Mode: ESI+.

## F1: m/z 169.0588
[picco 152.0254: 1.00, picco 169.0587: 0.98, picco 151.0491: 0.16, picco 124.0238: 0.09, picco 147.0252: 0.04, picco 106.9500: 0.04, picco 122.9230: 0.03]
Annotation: The ion is C5H10N2NaO3+. Another ion of the same compound would help confirm this. Eluted at 0.3 min.

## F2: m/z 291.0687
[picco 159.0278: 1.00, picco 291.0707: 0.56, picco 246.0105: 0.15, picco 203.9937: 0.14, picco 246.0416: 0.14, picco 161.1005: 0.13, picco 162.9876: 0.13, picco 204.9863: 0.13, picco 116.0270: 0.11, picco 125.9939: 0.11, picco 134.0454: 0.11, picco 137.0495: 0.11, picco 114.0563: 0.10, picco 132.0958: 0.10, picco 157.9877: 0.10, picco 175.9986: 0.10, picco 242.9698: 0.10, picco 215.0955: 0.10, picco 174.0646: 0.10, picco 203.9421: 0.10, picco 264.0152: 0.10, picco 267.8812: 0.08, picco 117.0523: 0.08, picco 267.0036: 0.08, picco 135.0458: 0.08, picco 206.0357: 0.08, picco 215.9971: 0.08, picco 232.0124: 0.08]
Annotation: Likely Inosine, O=c1nc[nH]c2c1ncn2C1OC(CO)C(O)C1O (C10H12N4O5, [M+Na]+). Likely class: Purine nucleosides. Another ion of the same compound would help confirm this. Confidence 0.85. Eluted at 0.5 min.
Annotated peaks: 134.0454 = C4H8NO4+; 246.0105 = C8H5N3NaO5+; 291.0707 = C10H12N4NaO5+ precursor

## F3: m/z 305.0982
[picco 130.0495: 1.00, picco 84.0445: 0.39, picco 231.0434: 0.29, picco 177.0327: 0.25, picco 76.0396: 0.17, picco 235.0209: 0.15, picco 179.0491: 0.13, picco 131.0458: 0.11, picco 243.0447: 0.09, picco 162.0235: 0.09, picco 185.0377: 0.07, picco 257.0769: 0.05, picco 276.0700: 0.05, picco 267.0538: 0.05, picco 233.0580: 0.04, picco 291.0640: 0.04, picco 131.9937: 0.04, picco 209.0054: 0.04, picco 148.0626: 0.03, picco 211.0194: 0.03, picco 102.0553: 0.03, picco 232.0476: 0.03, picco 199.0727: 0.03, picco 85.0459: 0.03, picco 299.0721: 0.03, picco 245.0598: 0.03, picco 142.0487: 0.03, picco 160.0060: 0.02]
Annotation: Ion C11H17N2O8+, likely [M+H]+ of C11H16N2O8; structure open. Confidence 0.89. Eluted at 0.8 min.
Annotated peaks: 76.0396 = C2H6NO2+; 84.0445 = C4H6NO+; 130.0495 = C5H8NO3+; 131.0458 = C4H7N2O3+; 257.0769 = C10H13N2O6+; 276.0700 = C10H14NO8+
Ranked candidates for C11H16N2O8 [M+H]+: spaglumic acid, CC(=O)NC(CC(=O)O)C(=O)NC(CCC(=O)O)C(=O)O: 13%; CC(=O)NC(CC(=O)NC(CCC(=O)O)C(=O)O)C(=O)O: 8%; something else: 79%

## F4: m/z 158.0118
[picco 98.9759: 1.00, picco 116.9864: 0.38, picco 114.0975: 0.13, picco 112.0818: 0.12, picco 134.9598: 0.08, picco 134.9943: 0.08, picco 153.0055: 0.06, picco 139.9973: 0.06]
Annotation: Probably not a sample metabolite as such: calcium adduct ion, CaC4H8NO3+. Confidence 0.91. Eluted at 0.9 min.

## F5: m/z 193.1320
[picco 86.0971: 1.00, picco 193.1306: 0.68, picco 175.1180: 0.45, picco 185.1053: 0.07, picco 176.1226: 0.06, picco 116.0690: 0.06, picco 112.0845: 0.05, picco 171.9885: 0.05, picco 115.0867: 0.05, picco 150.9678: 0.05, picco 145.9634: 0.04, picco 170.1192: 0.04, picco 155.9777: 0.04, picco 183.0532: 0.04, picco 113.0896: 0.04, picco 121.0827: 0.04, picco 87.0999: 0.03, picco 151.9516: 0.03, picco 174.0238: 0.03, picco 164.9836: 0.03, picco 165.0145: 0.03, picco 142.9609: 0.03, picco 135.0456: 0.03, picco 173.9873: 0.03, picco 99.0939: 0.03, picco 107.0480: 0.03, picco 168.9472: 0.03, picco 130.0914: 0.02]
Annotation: Fragments with one fitting formula: 115.0867 C5H11N2O+, 86.0971 C5H12N+. Eluted at 1.7 min.

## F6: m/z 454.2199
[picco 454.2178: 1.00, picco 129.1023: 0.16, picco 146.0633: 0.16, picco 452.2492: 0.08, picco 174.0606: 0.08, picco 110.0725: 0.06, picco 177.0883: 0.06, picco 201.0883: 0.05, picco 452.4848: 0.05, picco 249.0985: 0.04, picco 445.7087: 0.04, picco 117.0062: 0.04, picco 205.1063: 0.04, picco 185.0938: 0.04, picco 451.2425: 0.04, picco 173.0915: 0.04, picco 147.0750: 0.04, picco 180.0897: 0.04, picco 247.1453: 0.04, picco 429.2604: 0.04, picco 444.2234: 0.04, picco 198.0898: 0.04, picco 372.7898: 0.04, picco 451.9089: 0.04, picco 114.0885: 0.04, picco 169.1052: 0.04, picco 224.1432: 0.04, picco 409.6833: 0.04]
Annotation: Fragments with one fitting formula: 147.0750 C5H11N2O3+, 129.1023 C6H13N2O+. Eluted at 1.7 min.

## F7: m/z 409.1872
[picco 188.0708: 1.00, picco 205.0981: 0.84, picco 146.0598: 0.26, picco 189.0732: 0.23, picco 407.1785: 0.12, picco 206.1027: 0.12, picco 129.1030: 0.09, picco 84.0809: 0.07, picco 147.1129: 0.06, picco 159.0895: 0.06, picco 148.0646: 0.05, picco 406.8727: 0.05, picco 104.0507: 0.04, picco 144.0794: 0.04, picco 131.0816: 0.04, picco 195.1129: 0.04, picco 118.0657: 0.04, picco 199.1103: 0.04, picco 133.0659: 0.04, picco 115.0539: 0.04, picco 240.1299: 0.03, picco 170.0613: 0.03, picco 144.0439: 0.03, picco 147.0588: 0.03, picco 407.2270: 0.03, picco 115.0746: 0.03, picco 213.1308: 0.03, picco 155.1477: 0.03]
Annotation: The ion is C22H25N4O4+. Eluted at 1.8 min.

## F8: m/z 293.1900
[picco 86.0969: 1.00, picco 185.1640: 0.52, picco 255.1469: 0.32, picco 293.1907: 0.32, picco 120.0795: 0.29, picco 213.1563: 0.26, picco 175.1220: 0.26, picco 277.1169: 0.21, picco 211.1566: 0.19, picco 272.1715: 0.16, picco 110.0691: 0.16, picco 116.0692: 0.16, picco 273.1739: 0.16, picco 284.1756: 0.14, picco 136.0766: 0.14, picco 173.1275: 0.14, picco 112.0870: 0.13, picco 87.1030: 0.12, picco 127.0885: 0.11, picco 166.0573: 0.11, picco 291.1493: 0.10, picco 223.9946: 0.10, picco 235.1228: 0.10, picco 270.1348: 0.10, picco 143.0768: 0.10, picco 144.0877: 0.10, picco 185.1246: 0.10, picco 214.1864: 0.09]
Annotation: Fragments with one fitting formula: 116.0692 C5H10NO2+, 86.0969 C5H12N+. Eluted at 1.8 min.

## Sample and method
Organism or sample type: Mus musculus
Mass spectrometer: maXis
Health: autism spectrum disorder model
Study: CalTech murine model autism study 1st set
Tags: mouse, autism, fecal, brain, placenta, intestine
